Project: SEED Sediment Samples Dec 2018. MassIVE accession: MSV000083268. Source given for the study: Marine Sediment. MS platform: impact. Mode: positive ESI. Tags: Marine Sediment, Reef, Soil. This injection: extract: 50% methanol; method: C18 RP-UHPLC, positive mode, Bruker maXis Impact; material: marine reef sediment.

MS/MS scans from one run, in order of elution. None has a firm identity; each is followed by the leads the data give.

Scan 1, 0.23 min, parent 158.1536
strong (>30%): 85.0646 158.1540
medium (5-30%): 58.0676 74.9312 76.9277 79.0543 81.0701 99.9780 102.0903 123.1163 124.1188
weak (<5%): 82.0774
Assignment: [M+H]+ of C9H19NO; best candidate, uncertain: 2,2,6,6-Tetramethyl-4-piperidinol, CC1(C)CC(O)CC(C)(C)N1. Estimated probability 0.52.
Assigned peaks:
79.0543 = C6H7+ (C3H13NO lost)
81.0701 = C6H9+ (C3H11NO lost)
85.0646 = C5H9O+ (C4H11N lost)
102.0903 = C5H12NO+ (C4H8 lost)
123.1163 = C9H15+ (H2O + NH3 lost)
158.1540 = precursor
Candidates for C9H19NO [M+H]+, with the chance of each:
2,2,6,6-Tetramethyl-4-piperidinol, CC1(C)CC(O)CC(C)(C)N1, p=0.52
6-ethyl-2,2-dimethylpiperidin-4-ol, CCC1CC(O)CC(C)(C)N1, p=0.06
5-amino-1,3,3-trimethylcyclohexan-1-ol, CC1(C)CC(N)CC(C)(O)C1, p=0.03
none of these, p=0.39

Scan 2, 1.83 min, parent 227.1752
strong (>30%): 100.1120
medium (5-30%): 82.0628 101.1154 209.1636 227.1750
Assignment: C12H23N2O2+; most likely C12H22N2O2 as [M+H]+. No structure assigned. Estimated probability 0.86.
Assigned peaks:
100.1120 = C6H14N+
209.1636 = C12H21N2O+ (H2O lost)
227.1750 = precursor
Candidates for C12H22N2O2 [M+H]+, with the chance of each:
1,8-diazacyclotetradecane-2,7-dione, O=C1CCCCC(=O)NCCCCCCN1, p=0.43
none of these, p=0.57

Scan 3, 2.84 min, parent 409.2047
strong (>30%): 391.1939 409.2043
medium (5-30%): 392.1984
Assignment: Tentative composition C23H29N4OS+. A better scan would help confirm this. Estimated probability 0.59.
Assigned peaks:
391.1939 = C23H27N4S+ (H2O lost)
409.2043 = precursor

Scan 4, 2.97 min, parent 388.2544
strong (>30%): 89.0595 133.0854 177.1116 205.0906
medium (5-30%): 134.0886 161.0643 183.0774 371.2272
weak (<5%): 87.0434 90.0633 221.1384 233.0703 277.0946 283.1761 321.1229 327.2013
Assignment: [M+NH4]+ of C16H34O9; best candidate, uncertain: Octaethylene glycol, OCCOCCOCCOCCOCCOCCOCCOCCO. Class: Organooxygen compounds. Estimated probability 0.68.
Assigned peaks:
89.0595 = C4H9O2+
133.0854 = C6H13O3+
177.1116 = C8H17O4+
371.2272 = C16H35O9+ (NH3 lost)
Candidates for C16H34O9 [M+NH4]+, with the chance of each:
Octaethylene glycol, OCCOCCOCCOCCOCCOCCOCCOCCO, p=0.68
none of these, p=0.32

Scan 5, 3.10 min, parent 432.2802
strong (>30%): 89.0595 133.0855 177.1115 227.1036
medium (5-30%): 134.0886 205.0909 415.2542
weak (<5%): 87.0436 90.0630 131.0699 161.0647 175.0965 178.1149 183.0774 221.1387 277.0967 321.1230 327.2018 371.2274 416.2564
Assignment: Likely Nonaethylene glycol, OCCOCCOCCOCCOCCOCCOCCOCCOCCO (C18H38O10, [M+NH4]+). Estimated probability 0.84.
Assigned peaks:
89.0595 = C4H9O2+ (*CCOCCO)
133.0855 = C6H13O3+ (*CCOCCOCCO)
177.1115 = C8H17O4+ (*CCOCCOCCOCCO)
221.1387 = C10H21O5+ (*CCOCCOCCOCCOCCO)
415.2542 = C18H39O10+ (NH3 lost)
Candidates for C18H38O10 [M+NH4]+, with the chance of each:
Nonaethylene glycol, OCCOCCOCCOCCOCCOCCOCCOCCOCCO, p=0.84
none of these, p=0.16

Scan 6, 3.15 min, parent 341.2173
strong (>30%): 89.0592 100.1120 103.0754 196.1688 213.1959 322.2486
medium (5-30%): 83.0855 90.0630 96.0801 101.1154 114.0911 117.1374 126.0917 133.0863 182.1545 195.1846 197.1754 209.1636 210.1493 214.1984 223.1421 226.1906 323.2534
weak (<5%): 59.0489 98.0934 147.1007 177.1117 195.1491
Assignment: Tentative composition C15H33O8+.

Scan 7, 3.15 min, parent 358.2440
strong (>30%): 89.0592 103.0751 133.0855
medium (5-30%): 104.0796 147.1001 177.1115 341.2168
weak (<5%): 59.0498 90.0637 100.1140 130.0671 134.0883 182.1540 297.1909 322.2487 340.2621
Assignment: Likely COCCOCCOCCOCCOCCOCCOCCO (C15H32O8, [M+NH4]+). Class: Organooxygen compounds. Estimated probability 0.75.
Assigned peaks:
59.0498 = C3H7O+
89.0592 = C4H9O2+
103.0751 = C5H11O2+ (*CCOCCOC)
133.0855 = C6H13O3+
177.1115 = C8H17O4+
341.2168 = C15H33O8+ (NH3 lost)
Candidates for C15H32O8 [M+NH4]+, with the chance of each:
COCCOCCOCCOCCOCCOCCOCCO, p=0.75
none of these, p=0.25

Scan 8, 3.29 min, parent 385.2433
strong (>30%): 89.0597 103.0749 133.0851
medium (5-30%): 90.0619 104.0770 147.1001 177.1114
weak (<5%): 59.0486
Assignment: [M+H]+ of C17H36O9; best candidate, uncertain: COCCOCCOCCOCCOCCOCCOCCOCCO. Estimated probability 0.67.
Assigned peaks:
89.0597 = C4H9O2+
103.0749 = C5H11O2+
133.0851 = C6H13O3+
177.1114 = C8H17O4+
Candidates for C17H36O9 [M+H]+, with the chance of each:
COCCOCCOCCOCCOCCOCCOCCOCCO, p=0.67
none of these, p=0.33

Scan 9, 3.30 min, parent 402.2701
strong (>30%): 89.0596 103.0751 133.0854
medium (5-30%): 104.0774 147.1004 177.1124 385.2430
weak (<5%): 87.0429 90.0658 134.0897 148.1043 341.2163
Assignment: Likely COCCOCCOCCOCCOCCOCCOCCOCCO (C17H36O9, [M+NH4]+). Class: Organooxygen compounds. Estimated probability 0.77.
Assigned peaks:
89.0596 = C4H9O2+
103.0751 = C5H11O2+ (*CCOCCOC)
133.0854 = C6H13O3+
177.1124 = C8H17O4+
385.2430 = C17H37O9+ (NH3 lost)
Candidates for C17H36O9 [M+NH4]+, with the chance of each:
COCCOCCOCCOCCOCCOCCOCCOCCO, p=0.77
none of these, p=0.23

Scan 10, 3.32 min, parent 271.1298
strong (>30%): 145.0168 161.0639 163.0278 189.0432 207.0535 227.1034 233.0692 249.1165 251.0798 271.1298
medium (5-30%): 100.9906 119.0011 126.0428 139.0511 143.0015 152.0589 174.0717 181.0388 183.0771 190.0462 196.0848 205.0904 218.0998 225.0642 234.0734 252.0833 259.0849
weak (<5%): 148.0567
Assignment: Likely calcium adduct ion: CaC9H24N2O3Na+. Estimated probability 0.55.

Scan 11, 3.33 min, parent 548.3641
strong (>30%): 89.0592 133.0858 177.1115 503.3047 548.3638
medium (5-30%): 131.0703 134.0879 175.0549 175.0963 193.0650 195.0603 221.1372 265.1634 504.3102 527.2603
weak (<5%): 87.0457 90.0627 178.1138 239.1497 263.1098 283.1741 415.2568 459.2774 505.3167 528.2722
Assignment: C24H54NO12+; most likely C24H50O12 as [M+NH4]+. No structure assigned. Class: Organooxygen compounds. Estimated probability 0.90.
Assigned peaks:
89.0592 = C4H9O2+
131.0703 = C6H11O3+
133.0858 = C6H13O3+
175.0963 = C8H15O4+
177.1115 = C8H17O4+
193.0650 = C14H9O+
221.1372 = C10H21O5+
265.1634 = C12H25O6+
503.3047 = C22H47O12+ (C2H7N lost)
548.3638 = precursor
Candidates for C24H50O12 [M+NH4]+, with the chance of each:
CCOCCOCCOCCOCCOCCOCCOCCOCCOCCOCCOCCO (in silico), p=0.13
none of these, p=0.87

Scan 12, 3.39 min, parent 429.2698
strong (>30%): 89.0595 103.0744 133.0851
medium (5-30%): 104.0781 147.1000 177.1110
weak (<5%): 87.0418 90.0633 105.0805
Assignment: Likely nonaethylene glycol monomethyl ether, COCCOCCOCCOCCOCCOCCOCCOCCOCCO (C19H40O10, [M+H]+). Class: Organooxygen compounds. Estimated probability 0.76.
Assigned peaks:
89.0595 = C4H9O2+
103.0744 = C5H11O2+ (*CCOCCOC)
133.0851 = C6H13O3+
177.1110 = C8H17O4+
Candidates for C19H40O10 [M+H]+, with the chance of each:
nonaethylene glycol monomethyl ether, COCCOCCOCCOCCOCCOCCOCCOCCOCCO, p=0.76
none of these, p=0.24

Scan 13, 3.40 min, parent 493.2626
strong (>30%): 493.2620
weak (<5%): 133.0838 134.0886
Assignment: The ion is C21H42NaO11+. Another ion of the same compound would help confirm this.

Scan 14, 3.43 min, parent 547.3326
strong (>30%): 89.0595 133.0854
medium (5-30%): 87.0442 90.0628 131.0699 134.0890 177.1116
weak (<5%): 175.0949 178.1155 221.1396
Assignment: Likely dodecaethylene glycol, OCCOCCOCCOCCOCCOCCOCCOCCOCCOCCOCCOCCO (C24H50O13, [M+H]+). Class: Organooxygen compounds. Estimated probability 0.83.
Assigned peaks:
87.0442 = C4H7O2+
89.0595 = C4H9O2+ (*CCOCCO)
131.0699 = C6H11O3+
133.0854 = C6H13O3+ (*CCOCCOCCO)
177.1116 = C8H17O4+ (*CCOCCOCCOCCO)
Candidates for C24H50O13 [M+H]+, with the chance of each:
dodecaethylene glycol, OCCOCCOCCOCCOCCOCCOCCOCCOCCOCCOCCOCCO, p=0.83
none of these, p=0.17

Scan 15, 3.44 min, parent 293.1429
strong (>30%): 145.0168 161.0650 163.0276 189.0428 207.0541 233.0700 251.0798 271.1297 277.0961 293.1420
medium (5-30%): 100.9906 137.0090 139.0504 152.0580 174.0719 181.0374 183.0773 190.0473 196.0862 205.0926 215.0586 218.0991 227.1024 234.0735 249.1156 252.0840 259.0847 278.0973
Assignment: Likely calcium adduct ion: CaC15H25O3+. Estimated probability 0.55.

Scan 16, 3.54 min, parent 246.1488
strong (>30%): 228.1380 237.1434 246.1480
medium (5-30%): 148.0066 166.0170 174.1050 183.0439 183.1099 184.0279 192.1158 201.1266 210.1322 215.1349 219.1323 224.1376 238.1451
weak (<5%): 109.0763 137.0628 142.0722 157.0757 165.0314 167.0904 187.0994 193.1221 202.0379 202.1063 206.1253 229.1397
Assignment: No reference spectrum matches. No formula scored well. Losses from the precursor: H2O to 228.1380, CH3NO to 201.1266, 3 H2O to 192.1158.

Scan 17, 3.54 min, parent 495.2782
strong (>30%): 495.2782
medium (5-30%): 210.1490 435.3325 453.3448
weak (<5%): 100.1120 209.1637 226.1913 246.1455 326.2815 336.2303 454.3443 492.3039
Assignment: Tentative composition C21H44NaO11+. Another ion of the same compound would help confirm this.

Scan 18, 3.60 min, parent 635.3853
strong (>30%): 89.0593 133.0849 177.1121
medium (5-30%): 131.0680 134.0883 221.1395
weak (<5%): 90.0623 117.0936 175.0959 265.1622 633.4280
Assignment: [M+H]+ of C28H58O15; best candidate, uncertain: HO-PEG14-OH, OCCOCCOCCOCCOCCOCCOCCOCCOCCOCCOCCOCCOCCOCCO. Another ion of the same compound would help confirm this. Estimated probability 0.52.
Assigned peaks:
89.0593 = C4H9O2+
133.0849 = C6H13O3+
177.1121 = C8H17O4+

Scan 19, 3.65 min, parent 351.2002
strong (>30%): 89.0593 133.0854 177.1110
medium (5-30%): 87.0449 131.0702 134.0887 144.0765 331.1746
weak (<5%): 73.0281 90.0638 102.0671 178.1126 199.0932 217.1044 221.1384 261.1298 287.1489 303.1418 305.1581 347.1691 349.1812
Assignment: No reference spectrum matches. No formula scored well. Fragments with one fitting formula: 144.0765 C5H10N3O2+, 133.0854 C6H13O3+, 131.0702 C6H11O3+, 89.0593 C4H9O2+.
